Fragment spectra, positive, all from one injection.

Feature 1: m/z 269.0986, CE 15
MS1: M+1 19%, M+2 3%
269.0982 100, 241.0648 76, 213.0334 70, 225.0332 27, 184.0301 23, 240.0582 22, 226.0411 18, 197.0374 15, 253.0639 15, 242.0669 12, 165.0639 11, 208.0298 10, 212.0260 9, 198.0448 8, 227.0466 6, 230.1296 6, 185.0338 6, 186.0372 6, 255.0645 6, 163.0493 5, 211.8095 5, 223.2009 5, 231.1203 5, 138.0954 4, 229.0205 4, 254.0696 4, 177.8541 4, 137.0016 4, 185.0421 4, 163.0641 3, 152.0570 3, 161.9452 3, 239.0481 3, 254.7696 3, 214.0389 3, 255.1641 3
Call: Losses from the precursor: C2H4 to 241.0648. Tentatively 2,4-Diethyl-thioxanthen-9-one, CCc1cc(CC)c2sc3ccccc3c(=O)c2c1 (C17H16OS, [M+H]+). A better scan would help confirm this. Confidence 0.59. Observed at 827 s.
Ranked candidates for C17H16OS [M+H]+: 2,4-Diethyl-thioxanthen-9-one, CCc1cc(CC)c2sc3ccccc3c(=O)c2c1, p=59% | 1,4-diethylthioxanthen-9-one, CCc1ccc(CC)c2c(=O)c3ccccc3sc12, p=3% | not listed, p=38%

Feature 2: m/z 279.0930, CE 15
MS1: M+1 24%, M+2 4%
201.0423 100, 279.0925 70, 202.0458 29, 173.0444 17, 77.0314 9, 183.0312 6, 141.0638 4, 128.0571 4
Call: The ion is C18H16OP+. A better scan would help confirm this. Some main peaks are unassigned, so the spectrum may be mixed. Observed at 827 s.

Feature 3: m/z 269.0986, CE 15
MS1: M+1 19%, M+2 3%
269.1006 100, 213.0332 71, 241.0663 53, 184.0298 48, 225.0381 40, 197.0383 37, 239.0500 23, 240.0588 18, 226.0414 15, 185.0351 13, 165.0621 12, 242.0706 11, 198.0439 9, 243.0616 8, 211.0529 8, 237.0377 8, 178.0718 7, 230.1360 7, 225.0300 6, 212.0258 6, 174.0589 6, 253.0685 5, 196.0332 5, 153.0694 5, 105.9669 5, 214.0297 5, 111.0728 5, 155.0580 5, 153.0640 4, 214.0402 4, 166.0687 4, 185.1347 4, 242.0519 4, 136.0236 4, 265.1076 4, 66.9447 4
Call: Losses from the precursor: C2H4 to 241.0663. Tentative composition C17H17OS+. A better scan would help confirm this. Observed at 828 s.

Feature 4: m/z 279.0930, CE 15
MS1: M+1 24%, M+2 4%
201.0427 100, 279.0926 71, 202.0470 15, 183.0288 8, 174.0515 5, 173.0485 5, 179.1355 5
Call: The ion is C18H16OP+. A better scan would help confirm this. Some main peaks are unassigned, so the spectrum may be mixed. Observed at 828 s.

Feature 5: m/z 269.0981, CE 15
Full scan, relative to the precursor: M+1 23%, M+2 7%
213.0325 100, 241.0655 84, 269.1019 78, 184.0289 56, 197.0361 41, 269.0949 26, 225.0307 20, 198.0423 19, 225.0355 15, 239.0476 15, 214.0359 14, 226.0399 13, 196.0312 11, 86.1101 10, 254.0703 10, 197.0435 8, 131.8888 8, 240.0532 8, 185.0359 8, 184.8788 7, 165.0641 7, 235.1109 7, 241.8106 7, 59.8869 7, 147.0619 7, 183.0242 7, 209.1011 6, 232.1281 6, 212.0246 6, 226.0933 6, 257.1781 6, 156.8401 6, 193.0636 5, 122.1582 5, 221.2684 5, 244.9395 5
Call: Losses from the precursor: C2H4 to 241.0655. Tentative composition C17H17OS+. A better scan would help confirm this. Some main peaks are unassigned, so the spectrum may be mixed. Observed at 829 s.

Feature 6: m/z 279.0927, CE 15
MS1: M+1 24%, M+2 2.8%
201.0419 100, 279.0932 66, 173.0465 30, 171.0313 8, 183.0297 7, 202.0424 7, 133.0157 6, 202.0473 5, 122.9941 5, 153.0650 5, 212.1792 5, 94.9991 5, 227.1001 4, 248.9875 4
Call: Tentatively Triphenylphosphine oxide, O=P(c1ccccc1)(c1ccccc1)c1ccccc1 (C18H15OP, [M+H]+). Some main peaks are unassigned, so the spectrum may be mixed. Observed at 829 s.

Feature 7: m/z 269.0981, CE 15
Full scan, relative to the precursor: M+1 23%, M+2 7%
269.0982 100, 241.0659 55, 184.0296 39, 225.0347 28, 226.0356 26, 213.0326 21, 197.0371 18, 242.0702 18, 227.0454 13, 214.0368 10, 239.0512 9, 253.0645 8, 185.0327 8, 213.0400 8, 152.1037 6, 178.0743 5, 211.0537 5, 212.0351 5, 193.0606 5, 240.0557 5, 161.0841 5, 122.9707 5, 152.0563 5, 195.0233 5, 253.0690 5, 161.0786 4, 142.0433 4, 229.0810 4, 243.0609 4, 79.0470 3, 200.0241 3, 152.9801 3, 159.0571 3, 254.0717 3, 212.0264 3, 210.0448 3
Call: Losses from the precursor: C2H4 to 241.0659. Tentative composition C17H17OS+. A better scan would help confirm this. Observed at 830 s.

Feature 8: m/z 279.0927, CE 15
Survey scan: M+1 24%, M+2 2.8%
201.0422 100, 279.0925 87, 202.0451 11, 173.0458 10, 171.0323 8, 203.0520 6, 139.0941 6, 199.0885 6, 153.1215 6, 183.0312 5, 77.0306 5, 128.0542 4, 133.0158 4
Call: The ion is C18H16OP+. A better scan would help confirm this. Some main peaks are unassigned, so the spectrum may be mixed. Observed at 830 s.

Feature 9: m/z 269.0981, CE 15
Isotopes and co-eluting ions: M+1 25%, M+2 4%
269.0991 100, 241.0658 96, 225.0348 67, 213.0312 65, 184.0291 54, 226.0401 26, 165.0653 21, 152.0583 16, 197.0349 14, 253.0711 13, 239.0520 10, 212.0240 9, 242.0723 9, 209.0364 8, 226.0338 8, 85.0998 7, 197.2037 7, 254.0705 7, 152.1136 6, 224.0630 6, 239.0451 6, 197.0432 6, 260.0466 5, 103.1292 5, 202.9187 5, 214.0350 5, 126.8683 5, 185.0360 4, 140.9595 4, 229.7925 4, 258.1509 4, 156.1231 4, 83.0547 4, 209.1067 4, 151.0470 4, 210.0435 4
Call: Losses from the precursor: C2H4 to 241.0658. Tentative composition C17H17OS+. A better scan would help confirm this. Observed at 831 s.

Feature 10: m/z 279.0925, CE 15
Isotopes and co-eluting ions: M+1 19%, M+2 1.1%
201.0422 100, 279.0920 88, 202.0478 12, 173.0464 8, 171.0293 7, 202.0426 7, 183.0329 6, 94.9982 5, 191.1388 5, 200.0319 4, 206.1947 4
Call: The ion is C18H16OP+. Some main peaks are unassigned, so the spectrum may be mixed. Observed at 831 s.

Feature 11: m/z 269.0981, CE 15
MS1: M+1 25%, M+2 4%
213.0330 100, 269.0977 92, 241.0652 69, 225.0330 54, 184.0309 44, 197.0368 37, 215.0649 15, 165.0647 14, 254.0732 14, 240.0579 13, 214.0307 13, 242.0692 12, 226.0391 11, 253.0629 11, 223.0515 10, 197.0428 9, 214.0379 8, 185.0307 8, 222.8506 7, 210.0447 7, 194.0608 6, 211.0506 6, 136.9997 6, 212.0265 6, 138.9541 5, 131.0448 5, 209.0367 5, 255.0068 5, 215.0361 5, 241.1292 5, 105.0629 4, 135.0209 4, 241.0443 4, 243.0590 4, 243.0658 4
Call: Losses from the precursor: C2H4 to 241.0652, C4H8 to 213.0330. Tentative composition C17H17OS+. A better scan would help confirm this. Some main peaks are unassigned, so the spectrum may be mixed. Observed at 832 s.

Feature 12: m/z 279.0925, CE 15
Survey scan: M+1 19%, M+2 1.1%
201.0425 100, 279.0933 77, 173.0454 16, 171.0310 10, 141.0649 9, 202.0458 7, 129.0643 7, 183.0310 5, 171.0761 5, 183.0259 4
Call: [M+H]+ of C18H15OP, probably Triphenylphosphine oxide, O=P(c1ccccc1)(c1ccccc1)c1ccccc1. Some main peaks are unassigned, so the spectrum may be mixed. Observed at 832 s.

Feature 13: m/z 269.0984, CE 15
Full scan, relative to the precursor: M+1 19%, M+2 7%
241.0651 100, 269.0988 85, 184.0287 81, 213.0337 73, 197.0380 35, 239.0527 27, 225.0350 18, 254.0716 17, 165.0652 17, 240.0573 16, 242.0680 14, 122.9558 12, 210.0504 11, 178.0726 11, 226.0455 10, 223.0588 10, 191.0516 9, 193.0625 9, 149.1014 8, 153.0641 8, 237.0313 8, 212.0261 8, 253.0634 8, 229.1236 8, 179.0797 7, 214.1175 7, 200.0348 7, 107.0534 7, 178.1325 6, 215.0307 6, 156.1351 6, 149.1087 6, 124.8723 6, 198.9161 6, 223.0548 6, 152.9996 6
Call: Losses from the precursor: C2H4 to 241.0651, C4H8 to 213.0337. Tentatively 2,4-Diethyl-thioxanthen-9-one, CCc1cc(CC)c2sc3ccccc3c(=O)c2c1 (C17H16OS, [M+H]+). A better scan would help confirm this. Confidence 0.59. Observed at 834 s.
Ranked candidates for C17H16OS [M+H]+: 2,4-Diethyl-thioxanthen-9-one, CCc1cc(CC)c2sc3ccccc3c(=O)c2c1, p=59% | not listed, p=41%

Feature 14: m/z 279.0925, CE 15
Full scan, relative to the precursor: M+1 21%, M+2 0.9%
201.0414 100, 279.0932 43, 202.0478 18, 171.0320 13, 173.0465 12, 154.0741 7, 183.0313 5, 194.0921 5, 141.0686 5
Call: The ion is C18H16OP+. A better scan would help confirm this. Some main peaks are unassigned, so the spectrum may be mixed. Observed at 834 s.

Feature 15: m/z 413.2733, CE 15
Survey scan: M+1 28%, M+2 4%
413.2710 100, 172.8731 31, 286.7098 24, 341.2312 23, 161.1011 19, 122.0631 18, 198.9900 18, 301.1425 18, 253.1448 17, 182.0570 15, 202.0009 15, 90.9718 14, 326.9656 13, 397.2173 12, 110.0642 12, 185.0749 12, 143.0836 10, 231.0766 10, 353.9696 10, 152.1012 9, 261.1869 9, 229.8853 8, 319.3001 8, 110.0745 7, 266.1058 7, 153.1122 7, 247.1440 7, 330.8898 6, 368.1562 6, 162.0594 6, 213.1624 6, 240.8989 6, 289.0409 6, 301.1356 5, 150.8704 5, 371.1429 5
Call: Tentative composition C20H37N4O5+. This spectrum alone may not be enough to confirm it. Observed at 835 s.

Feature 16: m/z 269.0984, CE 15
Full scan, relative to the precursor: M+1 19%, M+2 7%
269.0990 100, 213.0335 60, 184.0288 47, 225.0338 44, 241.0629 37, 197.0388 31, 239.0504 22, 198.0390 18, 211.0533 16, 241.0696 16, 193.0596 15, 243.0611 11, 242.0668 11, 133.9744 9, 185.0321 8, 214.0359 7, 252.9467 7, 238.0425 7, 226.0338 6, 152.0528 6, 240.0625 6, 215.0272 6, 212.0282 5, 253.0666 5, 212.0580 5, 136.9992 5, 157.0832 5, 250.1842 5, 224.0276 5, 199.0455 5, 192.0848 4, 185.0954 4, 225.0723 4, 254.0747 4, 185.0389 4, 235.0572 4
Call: Losses from the precursor: C4H8 to 213.0335. Tentative composition C17H17OS+. A better scan would help confirm this. Observed at 835 s.

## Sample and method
Instrument: Waters SYNAPT G2-S
